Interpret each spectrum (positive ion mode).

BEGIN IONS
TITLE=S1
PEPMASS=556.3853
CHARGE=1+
143.1065 28 C8H15O2+
125.0961 55 C8H13O+
111.0803 27 C7H11O+
109.1010 32 C8H13+
107.0855 42 C8H11+
95.0855 32 C7H11+
93.0699 89 C7H9+
89.0597 32
81.0700 30 C6H9+
59.0495 100 C3H7O+
END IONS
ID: Ion C30H54NO8+, likely [M+NH4]+ of C30H50O8; structure open. Another ion of the same compound would help confirm this. Confidence 0.72. Elutes at 4.4 min.

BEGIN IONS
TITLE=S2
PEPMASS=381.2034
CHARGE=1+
335.1895 11
269.0779 17 C9H18O7P+
237.0519 14 C8H14O6P+
195.0052 61 C5H8O6P+
180.9896 100 C4H6O6P+
167.0103 56 C4H8O5P+
162.9793 15 C4H4O5P+
152.9947 26 C3H6O5P+
95.0854 9 C7H11+
81.0699 10 C6H9+
END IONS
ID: Best ion formula, uncertain: C17H34O7P+. Confidence 0.51. Elutes at 4.4 min.

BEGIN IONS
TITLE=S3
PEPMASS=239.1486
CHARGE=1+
239.1477 4 C10H23O6+ (precursor)
195.1232 11 C8H19O5+ (loss of C2H4O)
177.1125 4 C8H17O4+ (loss of C2H6O2)
163.0753 13
133.0859 39 C6H13O3+
105.0335 15 C7H5O+
89.0597 100 C4H9O2+
87.0440 4
73.0286 18 C3H5O2+
59.0496 8 C3H7O+
END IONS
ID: Likely pentaethylene glycol, OCCOCCOCCOCCOCCO or a close isomer (C10H22O6, [M+H]+). Likely class: Organooxygen compounds. Confidence 0.74. Elutes at 4.4 min.
Candidates for C10H22O6 [M+H]+, with the chance of each: pentaethylene glycol, OCCOCCOCCOCCOCCO, p=0.33; other, p=0.67

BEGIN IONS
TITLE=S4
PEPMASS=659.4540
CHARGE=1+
623.4310 53 C39H59O6+ (loss of 2 H2O)
255.1743 54 C18H23O+
241.1584 54 C17H21O+
229.1587 48 C16H21O+
215.1433 51 C15H19O+
137.1325 100 C10H17+
109.1011 78 C8H13+
107.0854 82 C8H11+
95.0855 90 C7H11+
81.0700 53 C6H9+
END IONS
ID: Best ion formula, uncertain: C39H63O8+. Another ion of the same compound would help confirm this. Confidence 0.61. Elutes at 4.4 min.

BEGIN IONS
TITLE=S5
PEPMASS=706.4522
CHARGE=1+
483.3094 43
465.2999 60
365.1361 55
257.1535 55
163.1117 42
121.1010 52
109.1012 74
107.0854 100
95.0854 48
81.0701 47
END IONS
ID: By mass alone: 163.1117 C11H15O+, 121.1010 C9H13+, 109.1012 C8H13+, 107.0854 C8H11+, 95.0854 C7H11+, 81.0701 C6H9+. No formula scored well. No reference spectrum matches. Elutes at 4.4 min.

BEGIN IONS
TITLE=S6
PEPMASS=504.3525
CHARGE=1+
469.3156 46 C26H45O7+ (loss of H2O + NH3)
245.1377 35 C12H21O5+
227.1277 100 C12H19O4+
189.1121 30 C9H17O4+
133.0859 26 C6H13O3+
125.0961 41 C8H13O+
99.0804 24 C6H11O+
97.1012 30 C7H13+
89.0597 45 C4H9O2+
73.0286 23 C3H5O2+
END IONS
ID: Best ion formula, uncertain: C26H50NO8+. Elutes at 4.4 min.

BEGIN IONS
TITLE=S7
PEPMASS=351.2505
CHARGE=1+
351.2506 100 C19H36NaO4+ (precursor)
335.2788 14
195.1229 13
136.0524 13
133.0860 20
89.0597 49
87.0441 15 C4H7O2+
85.1013 11 C6H13+
71.0858 17 C5H11+
57.0703 11 C4H9+
END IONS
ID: Best ion formula, uncertain: C19H36NaO4+. Another ion of the same compound would help confirm this. Confidence 0.88. Elutes at 4.4 min.

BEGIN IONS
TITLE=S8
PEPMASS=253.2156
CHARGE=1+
209.0647 16
197.0119 41
105.0335 100
95.0854 24 C7H11+
87.0440 33 C4H7O2+
85.0648 16 C5H9O+
81.0699 21 C6H9+
71.0857 21 C5H11+
69.0701 21 C5H9+
57.0703 22 C4H9+
END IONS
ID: Best ion formula, uncertain: C16H29O2+. Confidence 0.78. Elutes at 4.4 min.

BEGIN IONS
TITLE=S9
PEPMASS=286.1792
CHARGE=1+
286.1795 100 C18H24NO2+ (precursor)
269.2102 28
251.2002 49
240.1750 30 C17H22N+ (loss of CH2O2)
141.1278 22 C9H17O+
109.1012 38 C8H13+
95.0857 27 C7H11+
81.0701 23 C6H9+
71.0858 21 C5H11+
57.0703 21 C4H9+
END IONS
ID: Best ion formula, uncertain: C18H24NO2+. This spectrum alone may not be enough to confirm it. Confidence 0.63. Elutes at 4.4 min.

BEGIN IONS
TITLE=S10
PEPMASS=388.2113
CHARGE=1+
371.2275 17
353.2685 25
183.1379 24 C11H19O2+
177.1121 17
163.0752 24 C10H11O2+
133.0859 56
121.1012 11 C9H13+
95.0854 17 C7H11+
89.0597 100
81.0700 17 C6H9+
END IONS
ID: Best ion formula, uncertain: C22H30NO5+. This scan alone may not settle the call. Confidence 0.74. Elutes at 4.4 min.

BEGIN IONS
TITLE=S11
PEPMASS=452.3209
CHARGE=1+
317.1953 49
255.1587 21
217.1071 37 C10H17O5+
173.0808 16 C8H13O4+
163.1328 96 C8H19O3+
157.0861 17 C8H13O3+
155.0702 90 C8H11O3+
145.1223 64 C8H17O2+
107.0702 21 C4H11O3+
89.0597 100 C4H9O2+
END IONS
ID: [M+NH4]+ of C22H42O8; best candidate, uncertain: Bis[2-(2-butoxyethoxy)ethyl] hexandioate, CCCCOCCOCCOC(=O)CCCCC(=O)OCCOCCOCCCC. Confidence 0.69. Elutes at 4.5 min.
Candidates for C22H42O8 [M+NH4]+, with the chance of each: Bis[2-(2-butoxyethoxy)ethyl] hexandioate, CCCCOCCOCCOC(=O)CCCCC(=O)OCCOCCOCCCC, p=0.69; bis[2-(2-butoxyethoxy)ethyl] 2-propylpropanedioate, CCCCOCCOCCOC(=O)C(CCC)C(=O)OCCOCCOCCCC, p=0.03; other, p=0.28

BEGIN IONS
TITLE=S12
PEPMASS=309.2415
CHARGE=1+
277.2156 100 C18H29O2+ (loss of CH4O)
167.1431 58 C11H19O+
107.0855 42 C8H11+
99.0804 44 C6H11O+
95.0855 52 C7H11+
93.0699 52 C7H9+
83.0856 61 C6H11+
81.0700 62 C6H9+
71.0858 51 C5H11+
67.0545 51 C5H7+
END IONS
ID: Probably FA 18:3;O methyl ester, C19H32O3, as [M+H]+. Confidence 0.71. Elutes at 4.6 min.

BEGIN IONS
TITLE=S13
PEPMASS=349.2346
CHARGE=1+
349.2349 100 C19H34NaO4+ (precursor)
209.1154 2 C10H18NaO3+
109.1010 1 C8H13+
99.0439 1 C5H7O2+
95.0855 2 C7H11+
83.0856 1 C6H11+
81.0698 1 C6H9+
71.0857 1 C5H11+
69.0700 1 C5H9+
57.0702 1 C4H9+
END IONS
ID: Best ion formula, uncertain: C19H34NaO4+. Confidence 0.80. Elutes at 4.6 min.

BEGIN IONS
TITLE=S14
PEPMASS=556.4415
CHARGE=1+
177.1121 18 C8H17O4+
133.0859 65 C6H13O3+
97.1012 9 C7H13+
93.0699 10 C7H9+
89.0597 100 C4H9O2+
87.0441 7 C4H7O2+
85.1012 28 C6H13+
71.0858 37 C5H11+
59.0495 6 C3H7O+
57.0703 43 C4H9+
END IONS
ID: Likely Octaethylene glycol monododecyl ether, CCCCCCCCCCCCOCCOCCOCCOCCOCCOCCOCCOCCO or a close isomer (C28H58O9, [M+NH4]+). Likely class: Organooxygen compounds. Confidence 0.72. Elutes at 4.6 min.
Candidates for C28H58O9 [M+NH4]+, with the chance of each: Octaethylene glycol monododecyl ether, CCCCCCCCCCCCOCCOCCOCCOCCOCCOCCOCCOCCO, p=0.72; other, p=0.28

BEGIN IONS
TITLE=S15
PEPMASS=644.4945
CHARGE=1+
177.1122 21 C8H17O4+
133.0859 60 C6H13O3+
117.0910 8 C6H13O2+
97.1012 7 C7H13+
89.0597 100 C4H9O2+
87.0441 10 C4H7O2+
85.1012 29 C6H13+
73.0651 8 C4H9O+
71.0858 35 C5H11+
57.0703 42 C4H9+
END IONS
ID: Tentatively CCCCCCCCCCCCOCCOCCOCCOCCOCCOCCOCCOCCOCCOCCO or a related isomer (C32H66O11, [M+NH4]+). Likely class: Organooxygen compounds. Confidence 0.53. Elutes at 4.6 min.
Candidates for C32H66O11 [M+NH4]+, with the chance of each: CCCCCCCCCCCCOCCOCCOCCOCCOCCOCCOCCOCCOCCOCCO, p=0.53; other, p=0.47

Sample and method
Source given for the study: environmental samples
MS platform: Q Exactive
Preparation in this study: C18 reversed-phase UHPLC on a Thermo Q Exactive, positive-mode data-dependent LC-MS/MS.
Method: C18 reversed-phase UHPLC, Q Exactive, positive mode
Dataset: EMP 500 Metabolomics
Keywords: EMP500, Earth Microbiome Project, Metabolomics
